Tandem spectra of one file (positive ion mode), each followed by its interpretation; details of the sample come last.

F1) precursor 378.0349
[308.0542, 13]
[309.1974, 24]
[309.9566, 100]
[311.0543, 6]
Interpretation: Reads as inorganic or metal-containing ion. This scan alone may not settle the call. RT = 70 s Energy setting: 35.

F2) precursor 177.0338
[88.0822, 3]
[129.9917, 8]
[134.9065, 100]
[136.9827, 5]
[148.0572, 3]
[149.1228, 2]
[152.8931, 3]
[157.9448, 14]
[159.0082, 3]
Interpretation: Reads as inorganic or metal-containing ion. This scan alone may not settle the call. RT = 71 s Energy setting: 35.

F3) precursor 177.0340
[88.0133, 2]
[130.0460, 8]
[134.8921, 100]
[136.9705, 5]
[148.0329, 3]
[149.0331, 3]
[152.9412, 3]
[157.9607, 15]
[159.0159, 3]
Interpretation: Reads as inorganic or metal-containing ion. This scan alone may not settle the call. RT = 72 s Energy setting: 35.

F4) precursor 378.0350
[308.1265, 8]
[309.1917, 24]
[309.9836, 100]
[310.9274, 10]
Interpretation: Reads as inorganic or metal-containing ion. RT = 74 s Energy setting: 35.

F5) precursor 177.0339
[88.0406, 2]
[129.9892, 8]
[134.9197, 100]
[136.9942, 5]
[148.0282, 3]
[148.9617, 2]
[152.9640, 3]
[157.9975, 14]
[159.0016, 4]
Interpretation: Reads as inorganic or metal-containing ion. This scan alone may not settle the call. RT = 74 s Energy setting: 35.

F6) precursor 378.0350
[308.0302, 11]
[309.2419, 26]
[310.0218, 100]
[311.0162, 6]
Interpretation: Reads as inorganic or metal-containing ion. This scan alone may not settle the call. RT = 76 s Energy setting: 35.

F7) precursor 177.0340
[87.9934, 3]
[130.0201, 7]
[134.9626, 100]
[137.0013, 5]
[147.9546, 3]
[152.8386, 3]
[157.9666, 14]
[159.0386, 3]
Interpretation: Reads as inorganic or metal-containing ion. This scan alone may not settle the call. RT = 77 s Energy setting: 35.

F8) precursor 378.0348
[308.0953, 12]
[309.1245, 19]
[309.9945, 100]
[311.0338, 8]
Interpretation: Reads as inorganic or metal-containing ion. This scan alone may not settle the call. RT = 78 s Energy setting: 35.

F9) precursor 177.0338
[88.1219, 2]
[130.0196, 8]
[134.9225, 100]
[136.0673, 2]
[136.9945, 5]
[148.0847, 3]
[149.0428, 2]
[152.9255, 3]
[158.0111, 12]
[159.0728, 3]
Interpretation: Reads as inorganic or metal-containing ion. RT = 78 s Energy setting: 35.

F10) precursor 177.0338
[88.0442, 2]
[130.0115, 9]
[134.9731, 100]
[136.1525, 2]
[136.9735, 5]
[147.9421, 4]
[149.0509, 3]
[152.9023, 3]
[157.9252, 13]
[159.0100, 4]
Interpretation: Reads as inorganic or metal-containing ion. This scan alone may not settle the call. RT = 80 s Energy setting: 35.

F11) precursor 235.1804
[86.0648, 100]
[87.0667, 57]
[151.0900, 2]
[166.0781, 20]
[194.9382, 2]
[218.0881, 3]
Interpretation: Tentative composition C14H23N2O+. Much of the strong signal is not assigned to this ion. RT = 81 s Energy setting: 35.

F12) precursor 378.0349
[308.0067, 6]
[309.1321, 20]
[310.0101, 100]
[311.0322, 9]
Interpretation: Reads as inorganic or metal-containing ion. This scan alone may not settle the call. RT = 82 s Energy setting: 35.

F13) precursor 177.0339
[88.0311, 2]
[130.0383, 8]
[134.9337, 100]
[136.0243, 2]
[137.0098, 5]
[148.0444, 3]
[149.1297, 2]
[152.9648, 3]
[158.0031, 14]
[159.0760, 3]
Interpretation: Reads as inorganic or metal-containing ion. This scan alone may not settle the call. RT = 82 s Energy setting: 35.

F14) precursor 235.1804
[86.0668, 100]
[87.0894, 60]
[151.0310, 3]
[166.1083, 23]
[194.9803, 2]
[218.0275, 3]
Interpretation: Tentative composition C14H23N2O+. Much of the strong signal is not assigned to this ion. RT = 83 s Energy setting: 35.

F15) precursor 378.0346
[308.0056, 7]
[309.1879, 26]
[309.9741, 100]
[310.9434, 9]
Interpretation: Reads as inorganic or metal-containing ion. This scan alone may not settle the call. RT = 84 s Energy setting: 35.

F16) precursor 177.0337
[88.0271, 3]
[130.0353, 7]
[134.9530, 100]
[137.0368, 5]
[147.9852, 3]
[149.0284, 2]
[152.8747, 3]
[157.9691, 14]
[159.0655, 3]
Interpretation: Reads as inorganic or metal-containing ion. RT = 84 s Energy setting: 35.

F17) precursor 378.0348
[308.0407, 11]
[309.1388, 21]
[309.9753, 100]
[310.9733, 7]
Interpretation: Reads as inorganic or metal-containing ion. RT = 86 s Energy setting: 35.

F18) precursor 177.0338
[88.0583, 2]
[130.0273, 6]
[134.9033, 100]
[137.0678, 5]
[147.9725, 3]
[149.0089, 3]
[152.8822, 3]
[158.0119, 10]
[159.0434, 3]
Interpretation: Reads as inorganic or metal-containing ion. This scan alone may not settle the call. RT = 86 s Energy setting: 35.

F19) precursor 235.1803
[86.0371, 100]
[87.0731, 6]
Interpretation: Tentative composition C14H23N2O+. This scan alone may not settle the call. Much of the strong signal is not assigned to this ion. RT = 87 s Energy setting: 35.

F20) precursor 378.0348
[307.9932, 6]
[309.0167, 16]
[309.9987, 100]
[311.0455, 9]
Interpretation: Reads as inorganic or metal-containing ion. This scan alone may not settle the call. RT = 88 s Energy setting: 35.

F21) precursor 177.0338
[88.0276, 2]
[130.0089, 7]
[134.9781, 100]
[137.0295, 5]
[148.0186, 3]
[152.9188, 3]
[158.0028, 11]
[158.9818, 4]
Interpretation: Reads as inorganic or metal-containing ion. This scan alone may not settle the call. RT = 88 s Energy setting: 35.

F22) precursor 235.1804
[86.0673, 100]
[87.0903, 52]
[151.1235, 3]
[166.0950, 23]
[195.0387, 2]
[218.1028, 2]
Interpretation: Tentative composition C14H23N2O+. This scan alone may not settle the call. Much of the strong signal is not assigned to this ion. RT = 89 s Energy setting: 35.

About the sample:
Listed for the study as a whole: Jatropha curcas, blank sample
Mass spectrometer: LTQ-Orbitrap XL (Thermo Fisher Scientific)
Sample metadata: isolate: KDRI2022_SE15_JC0003; dev stage: stage 3; tissue: fruit; organism: Jatropha curcas
Study: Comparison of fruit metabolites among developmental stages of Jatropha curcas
